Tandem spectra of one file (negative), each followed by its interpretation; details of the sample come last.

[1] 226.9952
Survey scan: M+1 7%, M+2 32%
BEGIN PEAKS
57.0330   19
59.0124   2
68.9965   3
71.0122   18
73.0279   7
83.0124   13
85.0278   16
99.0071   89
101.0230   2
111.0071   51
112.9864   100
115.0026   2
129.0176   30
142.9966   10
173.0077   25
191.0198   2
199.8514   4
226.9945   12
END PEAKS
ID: Likely formula C6H9ClO7 ([M-H]-, ion C6H8ClO7-). Retention time: 352 s. CE 30.
Peaks: m/z 226.9945 C6H8ClO7- (precursor); m/z 173.0077 C6H5O6- (loss of H3ClO); m/z 142.9966 C5H3O5- (loss of CH5ClO2); m/z 129.0176 C5H5O4- (loss of CH3ClO3); m/z 112.9864 C4HO4- (loss of C2H7ClO3); m/z 111.0071 C5H3O3- (loss of CH5ClO4); m/z 99.0071 C4H3O3- (loss of C2H5ClO4); m/z 85.0278 C4H5O2- (loss of C2H3ClO5); m/z 83.0124 C4H3O2- (loss of C2H5ClO5); m/z 73.0279 C3H5O2- (loss of C3H3ClO5); m/z 71.0122 C3H3O2- (loss of C3H5ClO5); m/z 57.0330 C3H5O- (loss of C3H3ClO6)
Candidates, with the chance of each: O=C1OC(C(O)CO)C2(O)OC12O as [M+Cl]-, p=8%; 5-[(1S)-1,2-dihydroxyethyl]-4-hydroperoxyoxolane-2,3-dione, O=C1OC(C(O)CO)C(OO)C1=O as [M+Cl]-, p=7%; 5-[(1S)-1,2-dihydroxyethyl]-3,3-dihydroxyoxolane-2,4-dione, O=C1OC(C(O)CO)C(=O)C1(O)O as [M+Cl]-, p=6%; O=C(O)C(O)C(O)C(Cl)C(O)C(=O)O as [M-H]- (in silico), p=4%; something else, p=75%

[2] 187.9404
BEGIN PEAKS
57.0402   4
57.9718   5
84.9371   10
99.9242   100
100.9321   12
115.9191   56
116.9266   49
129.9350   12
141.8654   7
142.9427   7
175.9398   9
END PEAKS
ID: Reads as inorganic or metal-containing ion. Retention time: 353 s. CE 30.

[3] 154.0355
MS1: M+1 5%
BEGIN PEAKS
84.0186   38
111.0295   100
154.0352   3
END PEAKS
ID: Ion formula probably C4H4N5O2-. Retention time: 354 s. CE 30.
Candidates for C4H5N5O2 [M-H]-, with the chance of each: 2,4-diamino-5-nitroso-1H-pyrimidin-6-one, Nc1nc(N)c(N=O)c(=O)[nH]1, p=41%; something else, p=59%

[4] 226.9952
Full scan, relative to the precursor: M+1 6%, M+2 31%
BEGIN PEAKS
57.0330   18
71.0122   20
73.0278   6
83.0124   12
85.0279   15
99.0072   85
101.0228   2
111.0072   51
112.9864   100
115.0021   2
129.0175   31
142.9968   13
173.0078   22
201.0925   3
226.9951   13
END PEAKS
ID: Likely formula C6H9ClO7 ([M-H]-, ion C6H8ClO7-). Retention time: 355 s. CE 30.
Peaks: m/z 226.9951 C6H8ClO7- (precursor); m/z 173.0078 C6H5O6- (loss of H3ClO); m/z 142.9968 C5H3O5- (loss of CH5ClO2); m/z 129.0175 C5H5O4- (loss of CH3ClO3); m/z 112.9864 C4HO4- (loss of C2H7ClO3); m/z 111.0072 C5H3O3- (loss of CH5ClO4); m/z 99.0072 C4H3O3- (loss of C2H5ClO4); m/z 85.0279 C4H5O2- (loss of C2H3ClO5); m/z 83.0124 C4H3O2- (loss of C2H5ClO5); m/z 73.0278 C3H5O2- (loss of C3H3ClO5); m/z 71.0122 C3H3O2- (loss of C3H5ClO5); m/z 57.0330 C3H5O- (loss of C3H3ClO6)
Candidates, with the chance of each: O=C1OC(C(O)CO)C2(O)OC12O as [M+Cl]-, p=8%; 5-[(1S)-1,2-dihydroxyethyl]-4-hydroperoxyoxolane-2,3-dione, O=C1OC(C(O)CO)C(OO)C1=O as [M+Cl]-, p=7%; 5-[(1S)-1,2-dihydroxyethyl]-3,3-dihydroxyoxolane-2,4-dione, O=C1OC(C(O)CO)C(=O)C1(O)O as [M+Cl]-, p=6%; O=C(O)C(O)C(O)C(Cl)C(O)C(=O)O as [M-H]- (in silico), p=4%; something else, p=75%

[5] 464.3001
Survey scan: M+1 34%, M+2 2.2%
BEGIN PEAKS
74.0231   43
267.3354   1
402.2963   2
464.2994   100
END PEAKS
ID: [M-H]- of C26H43NO6; a weak lead is glycocholic acid, CC(CCC(=O)NCC(=O)O)C1CCC2C3C(O)CC4CC(O)CCC4(C)C3CC(O)C12C or something close to it. Retention time: 356 s. CE 30.
Peaks: m/z 464.2994 C26H42NO6- (precursor); m/z 402.2963 C25H40NO3- (loss of CH2O3); m/z 74.0231 C2H4NO2-
Candidates for C26H43NO6 [M-H]-, with the chance of each: glycocholic acid, CC(CCC(=O)NCC(=O)O)C1CCC2C3C(O)CC4CC(O)CCC4(C)C3CC(O)C12C, p=34%; CC(CCC(=O)NCC(=O)O)C1CCC2C3C(O)CC4CC(O)CCC4(C)C3CC(C)C12O, p=11%; CC(CCC(=O)NCC(=O)O)C1CCC2C3CC(O)C4C(O)CCCC4(C)C3CC(O)C12C, p=7%; CC12CCC3C(CCC4CCC(O)C(O)C43C)C1CCC2C(CO)CCC(=O)NCC(=O)O, p=6%; glycohyocholic acid, CC(CCC(=O)NCC(=O)O)C1CCC2C3C(O)C(O)C4CC(O)CCC4(C)C3CCC12C, p=5%; something else, p=37%

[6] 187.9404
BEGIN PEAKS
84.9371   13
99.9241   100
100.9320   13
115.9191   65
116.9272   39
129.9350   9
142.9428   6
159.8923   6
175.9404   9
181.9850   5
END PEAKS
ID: Reads as inorganic or metal-containing ion. Retention time: 357 s. CE 30.

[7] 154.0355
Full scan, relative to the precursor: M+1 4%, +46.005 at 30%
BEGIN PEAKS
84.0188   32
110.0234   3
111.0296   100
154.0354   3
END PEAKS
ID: Likely formula C4H5N5O2 ([M-H]-, ion C4H4N5O2-). Retention time: 358 s. CE 30.

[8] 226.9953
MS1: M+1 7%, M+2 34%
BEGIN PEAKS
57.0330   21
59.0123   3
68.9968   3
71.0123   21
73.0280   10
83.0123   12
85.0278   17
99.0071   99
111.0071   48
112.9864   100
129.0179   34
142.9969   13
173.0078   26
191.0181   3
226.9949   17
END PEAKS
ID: Likely formula C6H9ClO7 ([M-H]-, ion C6H8ClO7-). Retention time: 359 s. CE 30.
Peaks: m/z 226.9949 C6H8ClO7- (precursor); m/z 173.0078 C6H5O6- (loss of H3ClO); m/z 142.9969 C5H3O5- (loss of CH5ClO2); m/z 129.0179 C5H5O4- (loss of CH3ClO3); m/z 112.9864 C4HO4- (loss of C2H7ClO3); m/z 111.0071 C5H3O3- (loss of CH5ClO4); m/z 99.0071 C4H3O3- (loss of C2H5ClO4); m/z 85.0278 C4H5O2- (loss of C2H3ClO5); m/z 83.0123 C4H3O2- (loss of C2H5ClO5); m/z 73.0280 C3H5O2- (loss of C3H3ClO5); m/z 71.0123 C3H3O2- (loss of C3H5ClO5); m/z 57.0330 C3H5O- (loss of C3H3ClO6)
Candidates, with the chance of each: O=C1OC(C(O)CO)C2(O)OC12O as [M+Cl]-, p=8%; 5-[(1S)-1,2-dihydroxyethyl]-4-hydroperoxyoxolane-2,3-dione, O=C1OC(C(O)CO)C(OO)C1=O as [M+Cl]-, p=7%; 5-[(1S)-1,2-dihydroxyethyl]-3,3-dihydroxyoxolane-2,4-dione, O=C1OC(C(O)CO)C(=O)C1(O)O as [M+Cl]-, p=6%; O=C(O)C(O)C(O)C(Cl)C(O)C(=O)O as [M-H]- (in silico), p=4%; something else, p=75%

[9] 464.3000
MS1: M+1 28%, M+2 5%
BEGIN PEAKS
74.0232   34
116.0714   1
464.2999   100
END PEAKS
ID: [M-H]- of C26H43NO6; probably glycocholic acid, CC(CCC(=O)NCC(=O)O)C1CCC2C3C(O)CC4CC(O)CCC4(C)C3CC(O)C12C or a near isomer. Likely class: Steroids and steroid derivatives. Retention time: 359 s. CE 30.
Peaks: m/z 464.2999 C26H42NO6- (precursor); m/z 74.0232 C2H4NO2-
Candidates for C26H43NO6 [M-H]-, with the chance of each: glycohyocholic acid, CC(CCC(=O)NCC(=O)O)C1CCC2C3C(O)C(O)C4CC(O)CCC4(C)C3CCC12C, p=10%; glycocholic acid, CC(CCC(=O)NCC(=O)O)C1CCC2C3C(O)CC4CC(O)CCC4(C)C3CC(O)C12C, p=7%; CC(CCC(=O)NCC(=O)O)C1CCC2C3(O)CCC4CC(O)CCC4(C)C3CC(O)C12C, p=5%; CC(CCC(=O)NCC(=O)O)C1CCC2C3CC(O)C4CC(O)CCC4(C)C3CC(O)C12C, p=3%; something else, p=75%

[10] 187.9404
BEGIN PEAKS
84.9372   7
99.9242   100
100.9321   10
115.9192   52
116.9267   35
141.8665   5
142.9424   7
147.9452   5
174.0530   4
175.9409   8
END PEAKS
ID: Reads as inorganic or metal-containing ion. Retention time: 361 s. CE 30.

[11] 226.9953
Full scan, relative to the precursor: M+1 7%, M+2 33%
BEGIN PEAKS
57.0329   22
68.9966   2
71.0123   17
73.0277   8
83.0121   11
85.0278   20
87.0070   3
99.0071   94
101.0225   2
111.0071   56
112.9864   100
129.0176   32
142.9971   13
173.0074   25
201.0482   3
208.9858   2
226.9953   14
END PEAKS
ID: Likely formula C6H9ClO7 ([M-H]-, ion C6H8ClO7-). Retention time: 362 s. CE 30.
Peaks: m/z 226.9953 C6H8ClO7- (precursor); m/z 173.0074 C6H5O6- (loss of H3ClO); m/z 142.9971 C5H3O5- (loss of CH5ClO2); m/z 129.0176 C5H5O4- (loss of CH3ClO3); m/z 112.9864 C4HO4- (loss of C2H7ClO3); m/z 111.0071 C5H3O3- (loss of CH5ClO4); m/z 99.0071 C4H3O3- (loss of C2H5ClO4); m/z 85.0278 C4H5O2- (loss of C2H3ClO5); m/z 83.0121 C4H3O2- (loss of C2H5ClO5); m/z 73.0277 C3H5O2- (loss of C3H3ClO5); m/z 71.0123 C3H3O2- (loss of C3H5ClO5); m/z 57.0329 C3H5O- (loss of C3H3ClO6)
Candidates, with the chance of each: O=C1OC(C(O)CO)C2(O)OC12O as [M+Cl]-, p=8%; 5-[(1S)-1,2-dihydroxyethyl]-4-hydroperoxyoxolane-2,3-dione, O=C1OC(C(O)CO)C(OO)C1=O as [M+Cl]-, p=7%; 5-[(1S)-1,2-dihydroxyethyl]-3,3-dihydroxyoxolane-2,4-dione, O=C1OC(C(O)CO)C(=O)C1(O)O as [M+Cl]-, p=6%; O=C(O)C(O)C(O)C(Cl)C(O)C(=O)O as [M-H]- (in silico), p=4%; something else, p=75%

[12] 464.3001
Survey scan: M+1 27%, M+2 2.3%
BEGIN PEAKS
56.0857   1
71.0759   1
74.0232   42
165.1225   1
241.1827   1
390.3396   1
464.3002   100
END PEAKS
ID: Likely formula C26H43NO6 ([M-H]-, ion C26H42NO6-). Retention time: 363 s. CE 30.
Peaks: m/z 464.3002 C26H42NO6- (precursor); m/z 74.0232 C2H4NO2-
Candidates for C26H43NO6 [M-H]-, with the chance of each: CC(CCC(=O)NCC(=O)O)C1CCC2C3CC(O)C4C(O)CCCC4(C)C3CC(O)C12C, p=17%; CC(CCC(=O)NCC(=O)O)C1CCC2C3C(O)CC4CC(O)CCC4(C)C3CC(C)C12O, p=8%; CC(CCC(=O)NCC(=O)O)C1CCC2C3CC(O)C4CC(O)CCC4(C)C3CC(O)C12C, p=7%; glycohyocholic acid, CC(CCC(=O)NCC(=O)O)C1CCC2C3C(O)C(O)C4CC(O)CCC4(C)C3CCC12C, p=6%; CC12CCC3C(CCC4CCC(O)C(O)C43C)C1CCC2C(CO)CCC(=O)NCC(=O)O, p=5%; something else, p=57%

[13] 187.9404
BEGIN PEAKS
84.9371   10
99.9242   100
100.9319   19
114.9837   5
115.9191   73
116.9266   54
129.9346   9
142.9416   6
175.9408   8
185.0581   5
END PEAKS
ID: Reads as inorganic or metal-containing ion. Retention time: 364 s. CE 30.

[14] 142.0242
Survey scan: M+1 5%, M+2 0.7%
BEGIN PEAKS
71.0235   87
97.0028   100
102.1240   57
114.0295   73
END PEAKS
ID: Ion formula probably C4H4N3O3-. This scan alone may not settle the call. Retention time: 364 s. CE 30.
Peaks: m/z 114.0295 C3H4N3O2- (loss of CO); m/z 97.0028 C3HN2O2- (loss of CH3NO); m/z 71.0235 C2H3N2O- (loss of C2HNO2)

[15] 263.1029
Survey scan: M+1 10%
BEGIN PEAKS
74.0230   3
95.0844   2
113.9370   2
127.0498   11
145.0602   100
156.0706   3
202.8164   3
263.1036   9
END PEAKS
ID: Likely Phenylacetylglutamine, NC(=O)CCC(NC(=O)Cc1ccccc1)C(=O)O (C13H16N2O4, [M-H]-). Likely class: Carboxylic acids and derivatives. Retention time: 364 s. CE 30.
Peaks: m/z 263.1036 C13H15N2O4- (precursor); m/z 145.0602 C5H9N2O3- (loss of C8H6O); m/z 127.0498 C5H7N2O2- (loss of C8H8O2)
Candidates for C13H16N2O4 [M-H]-, with the chance of each: Phenylacetylglutamine, NC(=O)CCC(NC(=O)Cc1ccccc1)C(=O)O, p=81%; something else, p=19%

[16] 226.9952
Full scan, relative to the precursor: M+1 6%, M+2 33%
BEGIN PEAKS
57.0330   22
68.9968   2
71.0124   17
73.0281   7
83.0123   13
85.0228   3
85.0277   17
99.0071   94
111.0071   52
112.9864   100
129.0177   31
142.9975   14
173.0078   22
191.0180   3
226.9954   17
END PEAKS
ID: Likely formula C6H9ClO7 ([M-H]-, ion C6H8ClO7-). Retention time: 365 s. CE 30.
Peaks: m/z 226.9954 C6H8ClO7- (precursor); m/z 173.0078 C6H5O6- (loss of H3ClO); m/z 142.9975 C5H3O5- (loss of CH5ClO2); m/z 129.0177 C5H5O4- (loss of CH3ClO3); m/z 112.9864 C4HO4- (loss of C2H7ClO3); m/z 111.0071 C5H3O3- (loss of CH5ClO4); m/z 99.0071 C4H3O3- (loss of C2H5ClO4); m/z 85.0277 C4H5O2- (loss of C2H3ClO5); m/z 83.0123 C4H3O2- (loss of C2H5ClO5); m/z 73.0281 C3H5O2- (loss of C3H3ClO5); m/z 71.0124 C3H3O2- (loss of C3H5ClO5); m/z 57.0330 C3H5O- (loss of C3H3ClO6)
Candidates, with the chance of each: O=C1OC(C(O)CO)C2(O)OC12O as [M+Cl]-, p=8%; 5-[(1S)-1,2-dihydroxyethyl]-4-hydroperoxyoxolane-2,3-dione, O=C1OC(C(O)CO)C(OO)C1=O as [M+Cl]-, p=7%; 5-[(1S)-1,2-dihydroxyethyl]-3,3-dihydroxyoxolane-2,4-dione, O=C1OC(C(O)CO)C(=O)C1(O)O as [M+Cl]-, p=6%; O=C(O)C(O)C(O)C(Cl)C(O)C(=O)O as [M-H]- (in silico), p=4%; something else, p=75%

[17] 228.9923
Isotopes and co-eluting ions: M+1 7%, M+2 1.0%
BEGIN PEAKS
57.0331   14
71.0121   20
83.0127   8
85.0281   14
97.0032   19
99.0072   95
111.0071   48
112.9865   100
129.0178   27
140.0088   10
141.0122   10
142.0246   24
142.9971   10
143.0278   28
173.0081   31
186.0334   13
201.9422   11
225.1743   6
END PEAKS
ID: Likely formula C6H9ClO7 ([M-H]-, ion C6H8ClO7-). The selected precursor is its M+2 isotope peak. Retention time: 365 s. CE 30.

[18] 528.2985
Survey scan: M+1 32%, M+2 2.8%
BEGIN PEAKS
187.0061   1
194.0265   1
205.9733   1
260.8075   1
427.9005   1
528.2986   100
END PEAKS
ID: Ion formula probably C27H46NO7S-. Retention time: 366 s. CE 30.
Peaks: m/z 528.2986 C27H46NO7S- (precursor); m/z 205.9733 C5H4NO6S-; m/z 194.0265 C9H8NO2S-; m/z 187.0061 C7H7O4S-
Candidates for C26H45NO5S [M+HCOO]-, with the chance of each: Taurolithocholic acid, CC(CCC(=O)NCCS(=O)(=O)O)C1CCC2C3CCC4CC(O)CCC4(C)C3CCC12C, p=41%; something else, p=59%

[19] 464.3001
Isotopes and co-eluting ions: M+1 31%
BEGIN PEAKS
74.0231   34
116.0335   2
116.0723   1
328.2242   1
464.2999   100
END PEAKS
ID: [M-H]- of C26H43NO6; probably glycocholic acid, CC(CCC(=O)NCC(=O)O)C1CCC2C3C(O)CC4CC(O)CCC4(C)C3CC(O)C12C or a near isomer. Retention time: 366 s. CE 30.
Peaks: m/z 464.2999 C26H42NO6- (precursor); m/z 116.0335 C4H6NO3-; m/z 74.0231 C2H4NO2-
Candidates for C26H43NO6 [M-H]-, with the chance of each: glycohyocholic acid, CC(CCC(=O)NCC(=O)O)C1CCC2C3C(O)C(O)C4CC(O)CCC4(C)C3CCC12C, p=12%; glycocholic acid, CC(CCC(=O)NCC(=O)O)C1CCC2C3C(O)CC4CC(O)CCC4(C)C3CC(O)C12C, p=6%; CC(CCC(=O)NCC(=O)O)C1CCC2C3CC(O)C4CC(O)CCC4(C)C3CC(O)C12C, p=6%; CC(CCC(=O)NCC(=O)O)C1CCC2C3(O)CCC4CC(O)CCC4(C)C3CC(O)C12C, p=5%; something else, p=71%

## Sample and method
Species: Homo sapiens
MS platform: Thermo Q Exactive Plus Orbitrap
Study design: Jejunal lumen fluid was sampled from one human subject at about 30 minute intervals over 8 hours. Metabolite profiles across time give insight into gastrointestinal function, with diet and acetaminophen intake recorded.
Sample: material: jejunum lumen supernatant; method: HILIC, negative mode; time: time point 4; factor: Time point 4
Title: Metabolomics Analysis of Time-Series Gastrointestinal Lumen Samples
